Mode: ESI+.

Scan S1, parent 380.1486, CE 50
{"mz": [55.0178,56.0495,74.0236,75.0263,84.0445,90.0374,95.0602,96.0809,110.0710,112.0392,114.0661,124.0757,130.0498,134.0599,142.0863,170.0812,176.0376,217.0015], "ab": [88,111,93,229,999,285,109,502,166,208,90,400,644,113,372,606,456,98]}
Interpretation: Ion C14H26N3O7S+, likely [M+H]+ of C14H25N3O7S; structure open. A better scan would help confirm this. Estimated probability 0.92.
Fragment ions: 176.0376: C6H10NO3S+ | 170.0812: C8H12NO3+ | 142.0863: C7H12NO2+ | 134.0599: C8H8NO+ | 130.0498: C5H8NO3+ | 124.0757: C7H10NO+ | 114.0661: C4H8N3O+ | 112.0392: C5H6NO2+ | 110.0710: C5H8N3+ | 96.0809: C6H10N+ | 95.0602: C5H7N2+ | 90.0374: C3H8NS+ | 84.0445: C4H6NO+ | 75.0263: C3H7S+ | 74.0236: C2H4NO2+ | 56.0495: C3H6N+ | 55.0178: C3H3O+

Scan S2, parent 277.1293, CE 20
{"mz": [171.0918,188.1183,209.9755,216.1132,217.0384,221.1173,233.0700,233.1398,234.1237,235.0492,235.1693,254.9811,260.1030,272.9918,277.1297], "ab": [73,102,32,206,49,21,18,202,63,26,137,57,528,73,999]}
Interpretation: Losses from the precursor: NH3 to 260.1030, HNCO to 234.1237, CO2 to 233.1398. Tentative formulas, best first: C13H17N4O3+ (score 0.90, explains 61%). If right, neutral C13H16N4O3, [M+H]+. Assuming C13H17N4O3+: fragments: 260.1030 C13H14N3O3+, 234.1237 C12H16N3O2+, 233.1398 C12H17N4O+, 216.1132 C12H14N3O+, 188.1183 C11H14N3+, 171.0918 C11H11N2+.

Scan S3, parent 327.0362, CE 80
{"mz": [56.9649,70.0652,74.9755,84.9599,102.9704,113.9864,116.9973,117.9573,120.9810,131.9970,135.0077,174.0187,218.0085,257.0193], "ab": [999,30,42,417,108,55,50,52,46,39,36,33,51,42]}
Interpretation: Probably not a sample metabolite as such: calcium adduct ion, CaC8H14N3O7Na+. Estimated probability 0.66.

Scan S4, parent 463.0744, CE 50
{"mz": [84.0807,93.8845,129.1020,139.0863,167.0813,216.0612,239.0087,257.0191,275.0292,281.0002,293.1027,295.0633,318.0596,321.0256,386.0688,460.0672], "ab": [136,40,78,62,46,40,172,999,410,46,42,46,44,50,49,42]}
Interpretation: Tentative formulas, best first: C19H19N4O6S2+ (score 0.55, explains 80%). If right, neutral C19H18N4O6S2, [M+H]+. Assuming C19H19N4O6S2+: assigned ions: 321.0256 C15H13O4S2+, 295.0633 C14H15O5S+, 293.1027 C15H17O6+, 216.0612 C7H10N3O5+, 167.0813 C8H11N2O2+, 139.0863 C7H11N2O+, 84.0807 C5H10N+.

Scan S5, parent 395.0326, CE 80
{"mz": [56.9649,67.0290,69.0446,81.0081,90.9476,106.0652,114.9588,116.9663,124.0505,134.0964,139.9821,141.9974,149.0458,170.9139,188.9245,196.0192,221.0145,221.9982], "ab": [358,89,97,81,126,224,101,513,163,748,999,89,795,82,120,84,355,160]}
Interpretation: Fragments with one fitting formula: 149.0458 C6H5N4O+, 134.0964 C9H12N+, 124.0505 C5H6N3O+, 106.0652 C7H8N+, 69.0446 C3H5N2+, 67.0290 C3H3N2+.

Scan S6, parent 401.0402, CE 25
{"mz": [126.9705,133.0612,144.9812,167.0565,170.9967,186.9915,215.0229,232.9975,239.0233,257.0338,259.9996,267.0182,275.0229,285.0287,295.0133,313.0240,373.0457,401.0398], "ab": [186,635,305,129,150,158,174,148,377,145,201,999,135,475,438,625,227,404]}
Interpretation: Losses from the precursor: CO to 373.0457. Fragments with one fitting formula: 167.0565 C6H7N4O2+.

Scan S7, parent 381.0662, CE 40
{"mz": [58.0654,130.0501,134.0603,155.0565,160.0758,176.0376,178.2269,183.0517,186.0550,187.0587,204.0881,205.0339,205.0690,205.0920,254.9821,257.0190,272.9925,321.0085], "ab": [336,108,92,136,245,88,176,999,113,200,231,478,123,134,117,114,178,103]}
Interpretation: Losses from the precursor: C6H8O6 to 205.0339. Fragments with one fitting formula: 130.0501 C5H8NO3+, 58.0654 C3H8N+.

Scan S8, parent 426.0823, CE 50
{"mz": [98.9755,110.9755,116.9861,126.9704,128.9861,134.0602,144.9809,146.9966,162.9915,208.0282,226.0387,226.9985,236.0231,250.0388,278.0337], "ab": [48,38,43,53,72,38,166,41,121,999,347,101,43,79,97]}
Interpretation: Tentative formulas, best first: C16H21NNaO9S+ (score 0.13, explains 98%).

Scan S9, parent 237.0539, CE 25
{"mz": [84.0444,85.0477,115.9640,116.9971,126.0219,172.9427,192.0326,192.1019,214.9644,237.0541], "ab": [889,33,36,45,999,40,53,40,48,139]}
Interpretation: Ion formula probably C7H13N2O5S+. Likely class: Carboxylic acids and derivatives. Estimated probability 0.53.
Ranked candidates for C7H14N2O6S [M+H-H2O]+: Glutaurine, NC(CCC(=O)NCCS(=O)(=O)O)C(=O)O (30%) | none of these (70%)
Fragment ions: 237.0541: C7H13N2O5S+ (precursor) | 192.0326: C6H10NO4S+ | 126.0219: C2H8NO3S+ | 84.0444: C4H6NO+

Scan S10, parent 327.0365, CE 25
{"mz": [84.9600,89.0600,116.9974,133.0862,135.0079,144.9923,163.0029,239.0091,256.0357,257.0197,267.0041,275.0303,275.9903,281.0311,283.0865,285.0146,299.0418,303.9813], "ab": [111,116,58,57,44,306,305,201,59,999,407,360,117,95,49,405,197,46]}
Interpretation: Probably not a sample metabolite as such: calcium adduct ion, CaC10H16O8Na+. Estimated probability 0.59.

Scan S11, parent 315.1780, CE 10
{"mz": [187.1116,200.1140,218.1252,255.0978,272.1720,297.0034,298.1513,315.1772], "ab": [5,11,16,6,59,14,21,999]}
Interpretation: Losses from the precursor: NH3 to 298.1513, HNCO to 272.1720.

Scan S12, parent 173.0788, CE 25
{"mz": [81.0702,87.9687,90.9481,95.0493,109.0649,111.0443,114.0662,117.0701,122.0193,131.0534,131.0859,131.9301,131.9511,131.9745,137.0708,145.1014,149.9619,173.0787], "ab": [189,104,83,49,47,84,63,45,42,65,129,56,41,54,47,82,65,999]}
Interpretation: Fragments with one fitting formula: 114.0662 C4H8N3O+.

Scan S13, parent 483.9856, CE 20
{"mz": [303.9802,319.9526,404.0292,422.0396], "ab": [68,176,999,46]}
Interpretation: Losses from the precursor: SO3 to 404.0292. Tentative formulas, best first: C14H14NO14S2+ (score 0.23, explains 86%).

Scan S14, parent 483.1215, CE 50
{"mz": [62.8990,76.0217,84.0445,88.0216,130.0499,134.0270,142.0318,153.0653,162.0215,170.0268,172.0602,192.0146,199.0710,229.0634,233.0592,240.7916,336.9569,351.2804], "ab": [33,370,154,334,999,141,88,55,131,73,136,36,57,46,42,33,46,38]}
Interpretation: Fragments with one fitting formula: 130.0499 C5H8NO3+, 84.0445 C4H6NO+.

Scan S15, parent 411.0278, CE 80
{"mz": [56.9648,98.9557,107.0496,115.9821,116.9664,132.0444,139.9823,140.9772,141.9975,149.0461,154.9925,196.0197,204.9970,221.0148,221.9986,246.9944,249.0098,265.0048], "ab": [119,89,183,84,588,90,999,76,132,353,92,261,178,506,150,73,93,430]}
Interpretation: Fragments with one fitting formula: 149.0461 C6H5N4O+, 107.0496 C7H7O+.

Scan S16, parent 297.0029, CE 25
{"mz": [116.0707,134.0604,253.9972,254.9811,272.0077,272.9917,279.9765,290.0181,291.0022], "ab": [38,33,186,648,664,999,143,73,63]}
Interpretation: Likely inorganic or metal-containing ion. A better scan would help confirm this. Estimated probability 0.78.

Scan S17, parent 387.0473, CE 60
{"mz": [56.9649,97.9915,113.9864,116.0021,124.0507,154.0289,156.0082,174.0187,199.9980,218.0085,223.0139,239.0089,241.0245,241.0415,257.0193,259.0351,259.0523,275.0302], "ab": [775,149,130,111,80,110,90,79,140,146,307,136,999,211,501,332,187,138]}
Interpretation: Fragments with one fitting formula: 124.0507 C5H6N3O+.

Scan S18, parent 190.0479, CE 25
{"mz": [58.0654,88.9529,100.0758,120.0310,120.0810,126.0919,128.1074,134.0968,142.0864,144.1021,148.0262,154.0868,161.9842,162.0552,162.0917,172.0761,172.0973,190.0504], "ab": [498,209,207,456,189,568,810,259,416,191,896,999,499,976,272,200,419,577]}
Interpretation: No confident match or formula.

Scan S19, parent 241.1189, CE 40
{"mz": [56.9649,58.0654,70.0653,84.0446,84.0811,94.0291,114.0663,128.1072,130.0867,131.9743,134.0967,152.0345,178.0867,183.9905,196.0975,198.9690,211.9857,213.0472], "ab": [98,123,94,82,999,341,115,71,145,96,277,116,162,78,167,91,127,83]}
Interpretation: Losses from the precursor: CH3NO to 196.0975. Fragments with one fitting formula: 134.0967 C9H12N+, 130.0867 C6H12NO2+, 128.1072 C7H14NO+, 94.0291 C5H4NO+, 84.0811 C5H10N+, 84.0446 C4H6NO+, 70.0653 C4H8N+, 58.0654 C3H8N+. Tentative formulas, best first: C11H17N2O4+ (score 0.11, explains 64%).

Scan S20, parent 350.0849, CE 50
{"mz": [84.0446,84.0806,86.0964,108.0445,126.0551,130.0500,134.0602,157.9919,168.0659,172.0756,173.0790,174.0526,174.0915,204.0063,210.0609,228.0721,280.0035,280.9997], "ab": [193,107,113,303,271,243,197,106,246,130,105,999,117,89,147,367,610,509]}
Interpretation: [M+Na]+ of C14H17NO8; a weak lead is Acetaminophen glucuronide, CC(=O)Nc1ccc(OC2OC(C(=O)O)C(O)C(O)C2O)cc1 or something close to it. Estimated probability 0.62.
Ranked candidates for C14H17NO8 [M+Na]+: Acetaminophen glucuronide, CC(=O)Nc1ccc(OC2OC(C(=O)O)C(O)C(O)C2O)cc1 (62%) | none of these (38%)
Fragment ions: 228.0721: C6H14NO8+ | 210.0609: C6H12NO7+ | 174.0915: C11H12NO+ | 174.0526: C8H9NNaO2+ | 172.0756: C11H10NO+ | 168.0659: C8H10NO3+ | 134.0602: C8H8NO+ | 130.0500: C5H8NO3+ | 126.0551: C6H8NO2+ | 108.0445: C6H6NO+ | 86.0964: C5H12N+ | 84.0806: C5H10N+ | 84.0446: C4H6NO+

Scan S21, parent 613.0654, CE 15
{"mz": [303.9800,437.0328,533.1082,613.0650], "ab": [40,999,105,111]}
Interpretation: Losses from the precursor: SO3 to 533.1082, C6H8O6 to 437.0328.

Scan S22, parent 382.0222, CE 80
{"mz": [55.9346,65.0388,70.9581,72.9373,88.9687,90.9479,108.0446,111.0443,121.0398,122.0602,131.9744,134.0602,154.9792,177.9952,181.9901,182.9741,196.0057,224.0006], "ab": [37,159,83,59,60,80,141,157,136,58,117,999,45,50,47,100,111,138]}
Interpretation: Fragments with one fitting formula: 122.0602 C7H8NO+, 111.0443 C6H7O2+, 108.0446 C6H6NO+, 65.0388 C5H5+.

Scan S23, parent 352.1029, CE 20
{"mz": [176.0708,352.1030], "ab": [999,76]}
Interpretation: Ion C16H18NO8+, likely [M+H]+ of C16H17NO8; structure open. Estimated probability 0.75.
Fragment ions: 352.1030: C16H18NO8+ (precursor) | 176.0708: C10H10NO2+

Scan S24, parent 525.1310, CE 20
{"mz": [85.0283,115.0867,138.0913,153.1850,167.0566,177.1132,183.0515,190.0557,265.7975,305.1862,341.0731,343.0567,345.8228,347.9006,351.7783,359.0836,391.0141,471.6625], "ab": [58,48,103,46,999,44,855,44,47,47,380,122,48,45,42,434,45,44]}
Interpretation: Fragments with one fitting formula: 167.0566 C6H7N4O2+, 138.0913 C8H12NO+, 85.0283 C4H5O2+.

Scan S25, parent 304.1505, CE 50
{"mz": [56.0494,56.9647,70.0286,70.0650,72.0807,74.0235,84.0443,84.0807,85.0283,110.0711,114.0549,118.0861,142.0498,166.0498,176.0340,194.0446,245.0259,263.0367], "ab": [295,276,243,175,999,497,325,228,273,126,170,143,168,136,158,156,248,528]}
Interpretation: Ion formula probably C12H22N3O6+. Estimated probability 0.54.
Ranked candidates for C12H21N3O6 [M+H]+: gamma-Glu-Val-Gly, CC(C)C(NC(=O)CCC(N)C(=O)O)C(=O)NCC(=O)O (13%) | Gly-Glu-Val, CC(C)C(NC(=O)C(CCC(=O)O)NC(=O)CN)C(=O)O (5%) | none of these (82%)
Fragment ions: 194.0446: C9H8NO4+ | 176.0340: C9H6NO3+ | 166.0498: C8H8NO3+ | 142.0498: C6H8NO3+ | 118.0861: C5H12NO2+ | 114.0549: C5H8NO2+ | 110.0711: C5H8N3+ | 85.0283: C4H5O2+ | 84.0807: C5H10N+ | 84.0443: C4H6NO+ | 74.0235: C2H4NO2+ | 72.0807: C4H10N+ | 70.0650: C4H8N+ | 70.0286: C3H4NO+ | 56.0494: C3H6N+

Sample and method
Species named by the depositors: Homo sapiens
Dataset: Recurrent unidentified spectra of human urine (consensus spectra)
